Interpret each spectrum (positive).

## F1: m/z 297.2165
178.123 52 C11H16NO+
195.149 999 C11H19N2O+
232.928 116
250.938 46
279.207 358 C16H27N2O2+
297.218 48 precursor
Identity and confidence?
C16H29N2O3+; most likely C16H28N2O3 as [M+H]+. No structure assigned. RT = 3.9 min

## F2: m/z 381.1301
109.065 442 C7H9O+
138.091 259 C8H12NO+
141.091 261 C8H13O2+
154.123 387 C9H16NO+
179.191 38
184.134 49 C10H18NO2+
196.133 999 C11H18NO2+
202.108 63
214.144 596 C11H20NO3+
237.195 40
283.885 42
What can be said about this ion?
Ion formula probably C18H25N2O3S2+. RT = 4.3 min

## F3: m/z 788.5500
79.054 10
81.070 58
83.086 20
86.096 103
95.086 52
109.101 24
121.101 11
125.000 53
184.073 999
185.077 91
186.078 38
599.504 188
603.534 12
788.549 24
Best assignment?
Fragments with one fitting formula: 95.086 C7H11+, 86.096 C5H12N+, 81.070 C6H9+. RT = 5.2 min

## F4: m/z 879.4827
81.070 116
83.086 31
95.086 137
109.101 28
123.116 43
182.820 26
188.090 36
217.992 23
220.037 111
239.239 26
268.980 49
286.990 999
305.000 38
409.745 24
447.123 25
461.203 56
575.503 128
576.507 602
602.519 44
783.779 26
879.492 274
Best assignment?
Fragments with one fitting formula: 95.086 C7H11+, 81.070 C6H9+. RT = 7.7 min

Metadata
Source: Zea mays, Bacillus subtilis
Mass spectrometer: Q-Exactive
Preparation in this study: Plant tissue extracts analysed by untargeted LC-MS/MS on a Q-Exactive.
Material: root
Time: time point T3
Dataset: Corn Time Laps II
Repository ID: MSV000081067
